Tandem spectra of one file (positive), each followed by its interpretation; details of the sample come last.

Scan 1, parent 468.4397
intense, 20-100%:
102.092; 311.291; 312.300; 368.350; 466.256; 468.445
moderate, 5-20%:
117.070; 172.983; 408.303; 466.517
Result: Ion formula probably C29H58NO3+. tR 7.4 min.

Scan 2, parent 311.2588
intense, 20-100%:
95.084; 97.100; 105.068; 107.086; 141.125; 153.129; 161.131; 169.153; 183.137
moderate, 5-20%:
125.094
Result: C19H35O3+; most likely C19H34O3 as [M+H]+. No structure assigned. Some main peaks are unassigned, so the spectrum may be mixed. tR 7.4 min.

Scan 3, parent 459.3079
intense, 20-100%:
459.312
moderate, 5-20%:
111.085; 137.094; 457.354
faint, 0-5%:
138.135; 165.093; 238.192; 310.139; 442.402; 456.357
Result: Ion formula probably C28H43O5+. A better scan would help confirm this. tR 7.5 min.

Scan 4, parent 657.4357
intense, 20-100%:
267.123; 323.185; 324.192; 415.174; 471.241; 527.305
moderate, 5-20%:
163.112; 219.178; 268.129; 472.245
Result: Tentatively CC(C)(C)c1cc(CCC(=O)OCC(CO)(CO)COC(=O)CCc2cc(C(C)(C)C)c(O)c(C(C)(C)C)c2)cc(C(C)(C)C)c1O (C39H60O8, [M+H]+). Class: Benzene and substituted derivatives. Confidence 0.64. tR 7.5 min.
Assigned peaks: 163.112 C11H15O+ | 267.123 C14H19O5+ | 323.185 C18H27O5+ | 324.192 C18H28O5+• | 415.174 C23H27O7+ | 471.241 C27H35O7+ | 527.305 C31H43O7+
Candidates for C39H60O8 [M+H]+, with the chance of each: CC(C)(C)c1cc(CCC(=O)OCC(CO)(CO)COC(=O)CCc2cc(C(C)(C)C)c(O)c(C(C)(C)C)c2)cc(C(C)(C)C)c1O: 64% | CC(C)(C)c1cc(CCC(=O)OCC(C)(COC(=O)CCc2cc(C(C)(C)C)c(O)c(C(C)(C)C)c2)C(O)O)cc(C(C)(C)C)c1O: 7% | other: 29%

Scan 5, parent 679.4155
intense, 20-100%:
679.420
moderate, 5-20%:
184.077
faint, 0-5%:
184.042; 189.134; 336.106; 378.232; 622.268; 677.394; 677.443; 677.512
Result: Composition C39H60NaO8+; not identified further. This ion alone may not settle the call. tR 7.5 min.

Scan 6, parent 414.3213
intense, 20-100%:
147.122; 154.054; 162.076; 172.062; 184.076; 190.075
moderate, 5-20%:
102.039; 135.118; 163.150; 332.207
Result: Ion formula probably C23H44NO5+. Some main peaks are unassigned, so the spectrum may be mixed. tR 7.5 min.

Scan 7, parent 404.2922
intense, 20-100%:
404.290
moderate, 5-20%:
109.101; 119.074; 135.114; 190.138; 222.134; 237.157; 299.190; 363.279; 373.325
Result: Composition C26H39NNaO+; not identified further. This ion alone may not settle the call. tR 7.6 min.

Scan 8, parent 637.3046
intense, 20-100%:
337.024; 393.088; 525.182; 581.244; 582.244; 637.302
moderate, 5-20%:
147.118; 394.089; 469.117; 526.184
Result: Ion formula probably C33H51O8P2+. Confidence 0.58. tR 7.6 min.
Assigned peaks: 147.118 C11H15+ | 393.088 C15H23O8P2+ | 469.117 C21H27O8P2+ | 525.182 C25H35O8P2+ | 581.244 C29H43O8P2+ | 637.302 precursor
Candidates for C33H50O8P2 [M+H]+, with the chance of each: CC(C)(C)c1ccc(OP2(=O)OCC3(CO2)COP(=O)(Oc2ccc(C(C)(C)C)cc2C(C)(C)C)OC3)c(C(C)(C)C)c1: 47% | other: 53%

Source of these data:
Organism: Trachymyrmex septentrionalis fungus garden (with Leucoagaricus fungus)
MS platform: maXis
Run details: extract: dichloromethane-methanol 2:1; setting: New York (colony collection site); material: fungus garden; health: healthy; latitude and longitude as deposited: 40.89 N, 72.82 W; method: UPLC C18 reversed phase, maXis Q-TOF, ESI positive
Title: Fungus-growing T. septentrionalis Gardens Extracts LC-MS/MS
Accession: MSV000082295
